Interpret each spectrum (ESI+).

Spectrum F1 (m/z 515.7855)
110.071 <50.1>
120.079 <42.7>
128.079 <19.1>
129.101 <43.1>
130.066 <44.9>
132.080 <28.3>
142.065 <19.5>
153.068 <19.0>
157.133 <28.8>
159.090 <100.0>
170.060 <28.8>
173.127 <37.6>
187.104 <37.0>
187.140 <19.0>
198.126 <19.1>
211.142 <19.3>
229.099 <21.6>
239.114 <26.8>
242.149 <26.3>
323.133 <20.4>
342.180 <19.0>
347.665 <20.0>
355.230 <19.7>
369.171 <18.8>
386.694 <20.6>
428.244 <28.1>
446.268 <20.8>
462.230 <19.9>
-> Small ions: 142.065 C10H8N+, 132.080 C9H10N+. No formula scored well. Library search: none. Observed at 243 s.

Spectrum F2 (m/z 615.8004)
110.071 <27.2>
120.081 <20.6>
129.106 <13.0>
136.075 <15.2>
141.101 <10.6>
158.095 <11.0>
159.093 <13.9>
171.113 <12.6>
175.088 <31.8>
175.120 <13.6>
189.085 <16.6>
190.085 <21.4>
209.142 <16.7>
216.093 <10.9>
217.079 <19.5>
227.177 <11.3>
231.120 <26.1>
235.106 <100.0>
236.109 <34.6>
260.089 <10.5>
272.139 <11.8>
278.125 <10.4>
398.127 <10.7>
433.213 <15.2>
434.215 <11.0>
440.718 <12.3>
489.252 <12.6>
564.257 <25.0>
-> No formula scored well. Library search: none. Observed at 249 s.

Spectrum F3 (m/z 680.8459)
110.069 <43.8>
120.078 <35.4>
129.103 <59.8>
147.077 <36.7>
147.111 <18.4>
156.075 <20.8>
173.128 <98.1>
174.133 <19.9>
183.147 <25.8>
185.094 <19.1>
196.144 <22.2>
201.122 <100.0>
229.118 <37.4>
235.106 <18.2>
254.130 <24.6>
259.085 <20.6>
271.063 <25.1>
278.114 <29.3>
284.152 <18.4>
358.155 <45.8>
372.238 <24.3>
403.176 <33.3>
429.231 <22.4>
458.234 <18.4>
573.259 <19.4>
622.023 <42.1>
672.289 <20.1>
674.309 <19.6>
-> No formula scored well. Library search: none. Observed at 265 s.

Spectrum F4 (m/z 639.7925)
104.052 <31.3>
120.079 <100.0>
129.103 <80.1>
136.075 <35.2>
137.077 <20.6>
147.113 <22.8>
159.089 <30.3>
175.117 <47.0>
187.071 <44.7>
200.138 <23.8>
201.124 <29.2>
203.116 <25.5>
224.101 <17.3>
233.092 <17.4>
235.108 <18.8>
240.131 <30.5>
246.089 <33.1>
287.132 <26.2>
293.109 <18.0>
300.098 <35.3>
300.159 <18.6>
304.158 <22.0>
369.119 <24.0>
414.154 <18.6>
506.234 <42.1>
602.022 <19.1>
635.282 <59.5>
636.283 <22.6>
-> No formula scored well. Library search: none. Observed at 266 s.

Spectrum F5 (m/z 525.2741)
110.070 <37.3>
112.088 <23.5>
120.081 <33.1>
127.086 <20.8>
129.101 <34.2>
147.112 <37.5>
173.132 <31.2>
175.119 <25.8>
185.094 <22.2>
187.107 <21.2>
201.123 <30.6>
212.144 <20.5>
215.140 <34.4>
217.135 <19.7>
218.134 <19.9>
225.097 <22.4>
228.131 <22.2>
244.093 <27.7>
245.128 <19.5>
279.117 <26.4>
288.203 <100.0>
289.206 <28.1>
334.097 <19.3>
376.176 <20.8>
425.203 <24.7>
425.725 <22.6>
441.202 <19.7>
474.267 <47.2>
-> Small ions: 173.132 C13H17+, 147.112 C6H15N2O2+. No formula scored well. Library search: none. Observed at 267 s.

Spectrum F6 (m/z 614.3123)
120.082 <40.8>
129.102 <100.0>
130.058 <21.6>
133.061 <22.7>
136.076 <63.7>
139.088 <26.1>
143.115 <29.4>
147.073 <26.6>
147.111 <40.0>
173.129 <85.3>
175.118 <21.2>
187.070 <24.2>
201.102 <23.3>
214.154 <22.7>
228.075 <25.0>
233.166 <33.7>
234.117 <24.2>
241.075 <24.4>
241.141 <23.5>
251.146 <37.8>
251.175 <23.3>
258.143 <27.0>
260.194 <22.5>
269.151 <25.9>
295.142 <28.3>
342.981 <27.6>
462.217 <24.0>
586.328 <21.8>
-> Small ions: 147.111 C6H15N2O2+, 136.076 C8H10NO+. Commonly read as 136.076 (tyrosine immonium), though other structures fit. No formula scored well. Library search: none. Observed at 275 s.

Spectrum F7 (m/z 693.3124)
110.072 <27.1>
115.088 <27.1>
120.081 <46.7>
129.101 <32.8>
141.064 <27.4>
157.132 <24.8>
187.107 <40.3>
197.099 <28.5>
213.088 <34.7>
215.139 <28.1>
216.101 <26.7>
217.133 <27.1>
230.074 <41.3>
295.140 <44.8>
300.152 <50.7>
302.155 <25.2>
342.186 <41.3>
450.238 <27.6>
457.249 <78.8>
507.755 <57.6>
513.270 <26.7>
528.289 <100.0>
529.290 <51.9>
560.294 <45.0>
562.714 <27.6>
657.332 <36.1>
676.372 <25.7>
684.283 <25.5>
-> Losses from the precursor: HCl to 657.332. No formula scored well. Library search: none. Observed at 309 s.

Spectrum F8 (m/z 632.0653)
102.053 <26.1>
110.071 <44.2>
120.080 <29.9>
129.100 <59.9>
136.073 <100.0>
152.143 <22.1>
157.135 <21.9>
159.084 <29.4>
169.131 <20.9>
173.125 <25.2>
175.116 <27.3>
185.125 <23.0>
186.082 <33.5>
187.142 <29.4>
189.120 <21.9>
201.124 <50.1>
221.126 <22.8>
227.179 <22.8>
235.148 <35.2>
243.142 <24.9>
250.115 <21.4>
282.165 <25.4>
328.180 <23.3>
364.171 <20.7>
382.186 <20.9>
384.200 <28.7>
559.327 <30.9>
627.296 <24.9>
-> Small ions: 152.143 C10H18N+. No formula scored well. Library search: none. Observed at 317 s.

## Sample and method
Sample origin: Mus musculus
MS platform: maXis
Preparation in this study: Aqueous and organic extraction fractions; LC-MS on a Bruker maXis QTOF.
Extract: aqueous
Project: Mouse dataset
